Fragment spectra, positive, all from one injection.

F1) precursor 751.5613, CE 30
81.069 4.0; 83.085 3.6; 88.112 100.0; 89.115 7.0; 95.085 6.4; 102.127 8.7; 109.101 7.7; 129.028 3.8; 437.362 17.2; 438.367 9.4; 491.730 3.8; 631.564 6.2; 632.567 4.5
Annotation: Small ions: 109.101 C8H13+, 102.127 C6H16N+, 88.112 C5H14N+. The spectrum may be mixed. RT 20.1 min.

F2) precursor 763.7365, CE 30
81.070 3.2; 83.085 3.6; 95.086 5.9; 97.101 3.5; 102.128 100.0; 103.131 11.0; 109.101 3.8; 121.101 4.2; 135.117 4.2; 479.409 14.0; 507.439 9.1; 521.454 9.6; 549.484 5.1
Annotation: Small ions: 102.128 C6H16N+, 95.086 C7H11+. The spectrum may be mixed. RT 20.1 min.

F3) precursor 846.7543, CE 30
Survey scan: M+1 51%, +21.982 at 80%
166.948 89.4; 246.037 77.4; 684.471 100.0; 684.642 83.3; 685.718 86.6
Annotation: Tentative composition C53H100NO6+. RT 20.1 min.

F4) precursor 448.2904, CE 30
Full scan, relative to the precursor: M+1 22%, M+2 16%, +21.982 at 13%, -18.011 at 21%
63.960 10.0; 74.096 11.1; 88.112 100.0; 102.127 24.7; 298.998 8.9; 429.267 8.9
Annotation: Small ions: 102.127 C6H16N+, 88.112 C5H14N+, 74.096 C4H12N+. Ranked ion formulas (unconfirmed): C22H42NO8+ (67% of fragment height). RT 20.1 min.

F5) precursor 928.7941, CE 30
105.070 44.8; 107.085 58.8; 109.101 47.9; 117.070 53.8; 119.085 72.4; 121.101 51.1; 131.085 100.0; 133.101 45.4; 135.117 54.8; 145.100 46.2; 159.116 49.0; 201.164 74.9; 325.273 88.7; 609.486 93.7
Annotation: Small ions: 159.116 C12H15+, 133.101 C10H13+, 131.085 C10H11+, 121.101 C9H13+, 119.085 C9H11+, 117.070 C9H9+, 109.101 C8H13+, 107.085 C8H11+, 105.070 C8H9+. The spectrum may be mixed. RT 20.1 min.

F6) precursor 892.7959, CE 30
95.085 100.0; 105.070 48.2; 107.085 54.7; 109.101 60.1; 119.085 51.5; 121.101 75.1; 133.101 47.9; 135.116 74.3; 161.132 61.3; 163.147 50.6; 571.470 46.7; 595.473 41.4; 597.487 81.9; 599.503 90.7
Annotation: Small ions: 163.147 C12H19+, 161.132 C12H17+, 135.116 C10H15+, 133.101 C10H13+, 121.101 C9H13+, 119.085 C9H11+, 109.101 C8H13+, 107.085 C8H11+, 105.070 C8H9+, 95.085 C7H11+. The spectrum may be mixed. RT 20.1 min.

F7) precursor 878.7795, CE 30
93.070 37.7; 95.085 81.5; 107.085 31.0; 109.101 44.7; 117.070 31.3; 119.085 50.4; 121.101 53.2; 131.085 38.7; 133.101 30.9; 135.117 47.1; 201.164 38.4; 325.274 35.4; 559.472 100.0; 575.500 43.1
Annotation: The ion is C54H104NO7+. Likely class: Glycerolipids. This scan alone may not settle the call. Confidence 0.95. The spectrum may be mixed. RT 20.1 min.
Fragment ions: 325.274 C20H37O3+ | 201.164 C15H21+ | 135.117 C10H15+ | 133.101 C10H13+ | 131.085 C10H11+ | 121.101 C9H13+ | 119.085 C9H11+ | 117.070 C9H9+ | 109.101 C8H13+ | 107.085 C8H11+ | 95.085 C7H11+ | 93.070 C7H9+

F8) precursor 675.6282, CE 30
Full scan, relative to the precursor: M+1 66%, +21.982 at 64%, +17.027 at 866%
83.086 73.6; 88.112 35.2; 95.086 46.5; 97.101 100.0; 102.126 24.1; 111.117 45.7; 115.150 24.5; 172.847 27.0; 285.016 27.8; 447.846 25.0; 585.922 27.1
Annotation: Tentative composition C44H83O4+. RT 20.1 min.
Fragment ions: 111.117 C8H15+ | 97.101 C7H13+ | 95.086 C7H11+ | 83.086 C6H11+

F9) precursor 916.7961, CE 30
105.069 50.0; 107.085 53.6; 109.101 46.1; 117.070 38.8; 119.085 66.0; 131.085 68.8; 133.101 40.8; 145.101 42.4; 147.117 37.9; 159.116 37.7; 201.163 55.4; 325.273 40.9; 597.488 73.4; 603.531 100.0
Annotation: Tentative composition C57H106NO7+. Confidence 0.55. The spectrum may be mixed. RT 20.1 min.
Fragment ions: 325.273 C20H37O3+ | 201.163 C15H21+ | 159.116 C12H15+ | 147.117 C11H15+ | 145.101 C11H13+ | 133.101 C10H13+ | 131.085 C10H11+ | 119.085 C9H11+ | 117.070 C9H9+ | 109.101 C8H13+ | 107.085 C8H11+ | 105.069 C8H9+

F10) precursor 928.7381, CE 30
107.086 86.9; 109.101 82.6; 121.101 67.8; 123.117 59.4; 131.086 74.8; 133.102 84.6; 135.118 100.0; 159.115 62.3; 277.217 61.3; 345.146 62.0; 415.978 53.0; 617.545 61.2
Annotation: Tentative composition C60H98NO6+. Confidence 0.74. The spectrum may be mixed. RT 20.1 min.
Fragment ions: 133.102 C10H13+ | 131.086 C10H11+ | 123.117 C9H15+ | 121.101 C9H13+ | 109.101 C8H13+ | 107.086 C8H11+

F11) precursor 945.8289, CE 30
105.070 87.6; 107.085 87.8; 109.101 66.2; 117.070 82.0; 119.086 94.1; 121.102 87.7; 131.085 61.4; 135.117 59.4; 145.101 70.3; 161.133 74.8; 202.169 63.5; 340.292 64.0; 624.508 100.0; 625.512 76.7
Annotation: Tentative composition C63H109O5+. Confidence 0.52. The spectrum may be mixed. RT 20.1 min.
Fragment ions: 161.133 C12H17+ | 145.101 C11H13+ | 135.117 C10H15+ | 131.085 C10H11+ | 121.102 C9H13+ | 119.086 C9H11+ | 117.070 C9H9+ | 109.101 C8H13+ | 107.085 C8H11+ | 105.070 C8H9+

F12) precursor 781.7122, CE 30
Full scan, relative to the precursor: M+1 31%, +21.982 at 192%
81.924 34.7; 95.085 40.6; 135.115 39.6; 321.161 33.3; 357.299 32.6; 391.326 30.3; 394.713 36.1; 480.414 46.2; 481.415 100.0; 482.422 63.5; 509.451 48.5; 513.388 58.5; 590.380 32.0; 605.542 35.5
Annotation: Tentative composition C48H94NO6+. What was isolated is the M+1 isotope of that ion. RT 20.1 min.

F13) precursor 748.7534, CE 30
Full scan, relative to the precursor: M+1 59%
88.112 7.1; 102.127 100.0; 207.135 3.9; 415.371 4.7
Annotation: Tentative composition C49H98NO3+. This scan alone may not settle the call. Confidence 0.71. RT 20.0 min.
Fragment ions: 102.127 C6H16N+ | 88.112 C5H14N+

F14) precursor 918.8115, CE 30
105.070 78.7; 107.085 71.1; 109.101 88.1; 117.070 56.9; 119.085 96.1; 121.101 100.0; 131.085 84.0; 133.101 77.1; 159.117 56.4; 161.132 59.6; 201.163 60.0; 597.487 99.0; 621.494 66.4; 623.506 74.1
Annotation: Tentative composition C57H108NO7+. Confidence 0.54. The spectrum may be mixed. RT 20.1 min.
Fragment ions: 621.494 C37H67NO6+• | 201.163 C15H21+ | 161.132 C12H17+ | 159.117 C12H15+ | 133.101 C10H13+ | 131.085 C10H11+ | 121.101 C9H13+ | 119.085 C9H11+ | 117.070 C9H9+ | 109.101 C8H13+ | 107.085 C8H11+ | 105.070 C8H9+

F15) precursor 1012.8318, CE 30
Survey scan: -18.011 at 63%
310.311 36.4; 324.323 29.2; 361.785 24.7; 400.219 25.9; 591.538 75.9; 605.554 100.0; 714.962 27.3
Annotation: The ion is C59H115NO9P+. This scan alone may not settle the call. RT 20.1 min.

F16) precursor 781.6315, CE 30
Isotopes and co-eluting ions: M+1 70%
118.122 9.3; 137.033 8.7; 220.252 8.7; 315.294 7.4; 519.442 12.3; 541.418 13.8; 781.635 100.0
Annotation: Tentative composition C48H86NaO6+. This scan alone may not settle the call. RT 20.0 min.

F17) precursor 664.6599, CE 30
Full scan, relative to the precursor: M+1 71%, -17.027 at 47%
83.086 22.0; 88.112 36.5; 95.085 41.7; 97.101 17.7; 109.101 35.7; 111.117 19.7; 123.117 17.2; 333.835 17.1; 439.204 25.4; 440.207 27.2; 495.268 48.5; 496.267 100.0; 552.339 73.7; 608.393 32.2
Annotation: Tentative composition C43H86NO3+. This scan alone may not settle the call. Some main peaks are unassigned, so the spectrum may be mixed. RT 20.1 min.

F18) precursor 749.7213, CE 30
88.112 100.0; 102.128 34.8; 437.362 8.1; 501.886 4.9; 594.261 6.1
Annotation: Small ions: 102.128 C6H16N+, 88.112 C5H14N+. The spectrum may be mixed. RT 20.1 min.

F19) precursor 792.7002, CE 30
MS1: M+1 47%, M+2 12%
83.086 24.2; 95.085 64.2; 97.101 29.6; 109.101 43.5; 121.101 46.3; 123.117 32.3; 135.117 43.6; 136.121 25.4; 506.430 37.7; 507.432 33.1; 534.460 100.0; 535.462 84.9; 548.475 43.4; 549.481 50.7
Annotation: Small ions: 123.117 C9H15+, 121.101 C9H13+, 109.101 C8H13+, 97.101 C7H13+, 95.085 C7H11+, 83.086 C6H11+. RT 20.2 min.

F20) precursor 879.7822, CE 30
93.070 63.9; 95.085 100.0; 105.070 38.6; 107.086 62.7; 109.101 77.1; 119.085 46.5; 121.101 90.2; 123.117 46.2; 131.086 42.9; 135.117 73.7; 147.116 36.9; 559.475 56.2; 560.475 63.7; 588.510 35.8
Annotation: Tentative composition C54H104NO7+. What was isolated is the M+1 isotope of that ion. Confidence 0.76. The spectrum may be mixed. RT 20.1 min.

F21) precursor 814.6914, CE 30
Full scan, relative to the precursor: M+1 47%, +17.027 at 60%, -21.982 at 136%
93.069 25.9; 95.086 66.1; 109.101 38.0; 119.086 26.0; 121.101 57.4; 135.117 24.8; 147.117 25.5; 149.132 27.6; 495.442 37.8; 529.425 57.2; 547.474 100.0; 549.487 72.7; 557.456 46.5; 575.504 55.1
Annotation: The ion is C51H92NO6+. Likely class: Glycerolipids. Confidence 0.97. RT 20.1 min.
Fragment ions: 575.504 C37H67O4+ | 557.456 C36H61O4+ | 549.487 C35H65O4+ | 529.425 C34H57O4+ | 495.442 C34H57NO+• | 149.132 C11H17+ | 147.117 C11H15+ | 135.117 C10H15+ | 121.101 C9H13+ | 119.086 C9H11+ | 109.101 C8H13+ | 95.086 C7H11+ | 93.069 C7H9+

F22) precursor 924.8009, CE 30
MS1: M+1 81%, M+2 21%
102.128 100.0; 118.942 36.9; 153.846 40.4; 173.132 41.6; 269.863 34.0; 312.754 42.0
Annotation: Tentative composition C59H106NO6+. RT 20.1 min.

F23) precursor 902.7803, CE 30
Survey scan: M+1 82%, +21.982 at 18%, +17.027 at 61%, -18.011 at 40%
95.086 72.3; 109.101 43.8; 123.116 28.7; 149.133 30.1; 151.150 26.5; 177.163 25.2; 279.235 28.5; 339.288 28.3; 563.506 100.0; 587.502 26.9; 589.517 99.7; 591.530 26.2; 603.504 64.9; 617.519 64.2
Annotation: The ion is C56H104NO7+. Likely class: Glycerolipids. This scan alone may not settle the call. Confidence 0.97. RT 20.1 min.
Fragment ions: 589.517 C38H69O4+ | 587.502 C38H67O4+ | 339.288 C21H39O3+ | 177.163 C13H21+ | 123.116 C9H15+ | 109.101 C8H13+ | 95.086 C7H11+

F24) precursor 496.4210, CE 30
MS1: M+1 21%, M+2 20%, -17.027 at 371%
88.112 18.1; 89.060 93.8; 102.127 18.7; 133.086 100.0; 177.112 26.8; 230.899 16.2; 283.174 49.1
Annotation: C26H58NO7+; most likely C26H54O7 as [M+NH4]+. No structure assigned. Confidence 0.89. RT 20.0 min.
Possible structures for C26H54O7 [M+NH4]+ (probability): 3,6,9,12,15,18-Hexaoxadotriacontan-1-ol, CCCCCCCCCCCCCCOCCOCCOCCOCCOCCOCCO: 0.30 | CCCCCCCCCCCCC(C)OCCOCCOCCOCCOCCOCCO (in silico): 0.07 | something else: 0.63
Fragment ions: 283.174 C12H27O7+

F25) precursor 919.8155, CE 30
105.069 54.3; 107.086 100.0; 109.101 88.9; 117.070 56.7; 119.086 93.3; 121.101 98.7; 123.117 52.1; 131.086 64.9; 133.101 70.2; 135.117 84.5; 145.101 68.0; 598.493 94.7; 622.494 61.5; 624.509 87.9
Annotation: The ion is C57H108NO7+. What was isolated is the M+1 isotope of that ion. Confidence 0.90. The spectrum may be mixed. RT 20.1 min.

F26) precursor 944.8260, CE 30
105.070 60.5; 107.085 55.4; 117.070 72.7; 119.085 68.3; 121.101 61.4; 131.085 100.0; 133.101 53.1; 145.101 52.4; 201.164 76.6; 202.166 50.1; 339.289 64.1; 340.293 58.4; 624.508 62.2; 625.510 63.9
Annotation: Small ions: 133.101 C10H13+, 131.085 C10H11+, 121.101 C9H13+, 119.085 C9H11+, 117.070 C9H9+, 107.085 C8H11+, 105.070 C8H9+. The spectrum may be mixed. RT 20.1 min.

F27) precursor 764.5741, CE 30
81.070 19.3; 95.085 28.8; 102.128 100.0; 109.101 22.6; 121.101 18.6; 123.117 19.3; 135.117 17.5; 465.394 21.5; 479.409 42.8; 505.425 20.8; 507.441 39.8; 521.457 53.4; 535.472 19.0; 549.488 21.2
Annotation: Small ions: 135.117 C10H15+, 123.117 C9H15+, 121.101 C9H13+, 109.101 C8H13+, 102.128 C6H16N+, 95.085 C7H11+, 81.070 C6H9+. The spectrum may be mixed. RT 20.1 min.

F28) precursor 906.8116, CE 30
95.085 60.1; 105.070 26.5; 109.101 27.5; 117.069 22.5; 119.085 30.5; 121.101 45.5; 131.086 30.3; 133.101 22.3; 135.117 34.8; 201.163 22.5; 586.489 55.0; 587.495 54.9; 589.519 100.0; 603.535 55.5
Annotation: Tentative composition C56H108NO7+. The spectrum may be mixed. RT 20.1 min.
Fragment ions: 603.535 C39H71O4+ | 589.519 C38H69O4+ | 201.163 C15H21+ | 135.117 C10H15+ | 133.101 C10H13+ | 131.086 C10H11+ | 121.101 C9H13+ | 119.085 C9H11+ | 117.069 C9H9+ | 109.101 C8H13+ | 105.070 C8H9+ | 95.085 C7H11+

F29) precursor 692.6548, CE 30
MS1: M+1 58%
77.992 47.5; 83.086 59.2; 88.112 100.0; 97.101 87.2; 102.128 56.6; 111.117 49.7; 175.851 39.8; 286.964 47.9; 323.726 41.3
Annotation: Tentative composition C44H86NO4+. Another ion of the same compound would help confirm this. Confidence 0.70. RT 20.2 min.
Fragment ions: 111.117 C8H15+ | 102.128 C6H16N+ | 97.101 C7H13+ | 88.112 C5H14N+ | 83.086 C6H11+

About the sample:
Mass spectrometer: Thermo Orbitrap ID-X Tribrid
Method: positive mode lipidomics, C18
Run type: pooled QC
This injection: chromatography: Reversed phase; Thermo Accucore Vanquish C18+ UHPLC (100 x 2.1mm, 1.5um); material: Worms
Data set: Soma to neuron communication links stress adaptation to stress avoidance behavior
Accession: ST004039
